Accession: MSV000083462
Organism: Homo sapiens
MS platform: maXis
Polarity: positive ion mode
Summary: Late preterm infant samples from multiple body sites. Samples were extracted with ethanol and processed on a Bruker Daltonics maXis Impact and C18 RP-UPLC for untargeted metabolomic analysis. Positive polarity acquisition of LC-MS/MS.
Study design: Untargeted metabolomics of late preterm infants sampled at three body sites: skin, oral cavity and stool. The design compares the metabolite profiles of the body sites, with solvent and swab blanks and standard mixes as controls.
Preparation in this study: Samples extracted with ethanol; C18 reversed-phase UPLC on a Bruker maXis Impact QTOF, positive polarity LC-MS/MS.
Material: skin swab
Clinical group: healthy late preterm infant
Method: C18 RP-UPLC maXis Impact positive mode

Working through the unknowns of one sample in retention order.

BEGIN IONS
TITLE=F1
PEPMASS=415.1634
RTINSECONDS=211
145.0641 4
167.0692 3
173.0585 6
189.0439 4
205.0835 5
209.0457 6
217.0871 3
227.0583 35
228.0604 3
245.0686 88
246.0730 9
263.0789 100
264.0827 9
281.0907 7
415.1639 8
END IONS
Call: Tentative composition C19H27O10+. Possibly formed in the source. Estimated probability 0.56.
Peak formulas, by exact mass: 145.0641 = C10H9O+; 173.0585 = C11H9O2+; 209.0457 = C10H9O5+; 245.0686 = C10H13O7+; 263.0789 = C10H15O8+; 415.1639 = C19H27O10+ precursor

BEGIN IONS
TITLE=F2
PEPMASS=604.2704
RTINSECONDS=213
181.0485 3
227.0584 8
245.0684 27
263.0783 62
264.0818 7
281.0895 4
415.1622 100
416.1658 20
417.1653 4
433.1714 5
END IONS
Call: Ion C30H39N5NaO7+, likely [M+Na]+ of C30H39N5O7; structure open. This ion alone may not settle the call. Estimated probability 0.72.

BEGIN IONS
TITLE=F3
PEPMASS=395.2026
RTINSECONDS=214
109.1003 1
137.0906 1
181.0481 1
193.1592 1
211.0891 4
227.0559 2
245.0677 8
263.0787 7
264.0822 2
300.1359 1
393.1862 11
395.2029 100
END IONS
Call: Tentative composition C19H32NaO7+.

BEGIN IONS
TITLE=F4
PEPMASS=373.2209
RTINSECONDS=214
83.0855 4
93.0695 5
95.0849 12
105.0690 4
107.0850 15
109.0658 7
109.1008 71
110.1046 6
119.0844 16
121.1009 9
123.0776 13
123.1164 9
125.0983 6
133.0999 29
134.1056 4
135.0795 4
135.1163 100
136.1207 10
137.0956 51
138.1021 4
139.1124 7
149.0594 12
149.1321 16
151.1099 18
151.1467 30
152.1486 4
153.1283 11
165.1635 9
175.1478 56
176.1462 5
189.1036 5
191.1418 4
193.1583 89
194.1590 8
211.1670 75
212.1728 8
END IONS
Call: Ion C19H33O7+, likely [M+H]+ of C19H32O7; structure open. Estimated probability 0.96.
Chance of each structure for C19H32O7 [M+H]+: CC1=CC(=O)CC(C)(C)C1CCC(C)OC1OC(CO)C(O)C(O)C1O, p=0.12; other, p=0.88
Peak formulas, by exact mass: 93.0695 = C7H9+; 95.0849 = C7H11+; 105.0690 = C8H9+; 107.0850 = C8H11+; 109.0658 = C7H9O+; 109.1008 = C8H13+; 119.0844 = C9H11+; 121.1009 = C9H13+; 123.1164 = C9H15+; 133.0999 = C10H13+; 135.0795 = C9H11O+; 135.1163 = C10H15+; 137.0956 = C9H13O+; 139.1124 = C9H15O+; 149.0594 = C9H9O2+; 149.1321 = C11H17+; 151.1467 = C11H19+; 153.1283 = C10H17O+; 165.1635 = C12H21+; 175.1478 = C13H19+; 193.1583 = C13H21O+

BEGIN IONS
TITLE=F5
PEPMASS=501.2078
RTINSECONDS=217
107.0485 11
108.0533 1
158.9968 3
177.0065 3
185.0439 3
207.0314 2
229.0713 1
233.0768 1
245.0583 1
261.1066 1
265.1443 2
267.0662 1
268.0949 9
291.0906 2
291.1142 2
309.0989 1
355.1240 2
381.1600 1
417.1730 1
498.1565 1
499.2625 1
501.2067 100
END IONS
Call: Ion C25H34NaO9+, likely [M+Na]+ of C25H34O9; structure open. Estimated probability 0.83.
Chance of each structure for C25H34O9 [M+Na]+: OCC1OC(OC(CCc2ccc(O)cc2)CC(O)CCc2ccc(O)cc2)C(O)C(O)C1O, p=0.51; other, p=0.49
Peak formulas, by exact mass: 207.0314 = C10H7O5+; 233.0768 = C11H14NaO4+; 309.0989 = C15H17O7+; 501.2067 = C25H34NaO9+ precursor

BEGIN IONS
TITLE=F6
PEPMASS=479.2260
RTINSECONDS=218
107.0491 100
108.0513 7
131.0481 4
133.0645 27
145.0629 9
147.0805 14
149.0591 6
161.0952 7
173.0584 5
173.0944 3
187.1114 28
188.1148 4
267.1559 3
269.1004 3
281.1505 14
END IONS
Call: Tentatively OCC1OC(OC(CCc2ccc(O)cc2)CC(O)CCc2ccc(O)cc2)C(O)C(O)C1O or a related isomer (C25H34O9, [M+H]+). Estimated probability 0.51.
Chance of each structure for C25H34O9 [M+H]+: OCC1OC(OC(CCc2ccc(O)cc2)CC(O)CCc2ccc(O)cc2)C(O)C(O)C1O, p=0.24; other, p=0.76
Peak formulas, by exact mass: 107.0491 = C7H7O+; 133.0645 = C9H9O+; 147.0805 = C10H11O+; 149.0591 = C9H9O2+; 161.0952 = C11H13O+; 173.0584 = C11H9O2+; 187.1114 = C13H15O+

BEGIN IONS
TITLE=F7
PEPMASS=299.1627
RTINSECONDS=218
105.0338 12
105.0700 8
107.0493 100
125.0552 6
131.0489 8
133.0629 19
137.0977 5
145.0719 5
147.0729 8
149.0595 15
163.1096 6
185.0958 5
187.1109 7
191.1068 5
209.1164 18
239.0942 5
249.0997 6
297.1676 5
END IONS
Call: Ion C19H23O3+, likely [M+H]+ of C19H22O3; structure open. Estimated probability 0.81.
Peak formulas, by exact mass: 105.0338 = C7H5O+; 105.0700 = C8H9+; 107.0493 = C7H7O+; 131.0489 = C9H7O+; 137.0977 = C9H13O+; 149.0595 = C9H9O2+; 185.0958 = C13H13O+; 187.1109 = C13H15O+; 191.1068 = C12H15O2+; 209.1164 = C12H17O3+ loss of C7H6

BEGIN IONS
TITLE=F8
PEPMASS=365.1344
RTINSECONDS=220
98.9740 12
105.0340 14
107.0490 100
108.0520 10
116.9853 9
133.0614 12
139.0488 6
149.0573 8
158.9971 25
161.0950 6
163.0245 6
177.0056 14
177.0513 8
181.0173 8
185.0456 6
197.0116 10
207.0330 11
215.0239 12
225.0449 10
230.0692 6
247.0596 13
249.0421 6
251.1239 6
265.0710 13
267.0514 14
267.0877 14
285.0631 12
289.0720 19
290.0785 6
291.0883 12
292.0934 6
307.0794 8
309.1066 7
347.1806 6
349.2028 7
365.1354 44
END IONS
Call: Tentative composition C20H22NaO5+. This scan alone may not settle the call.
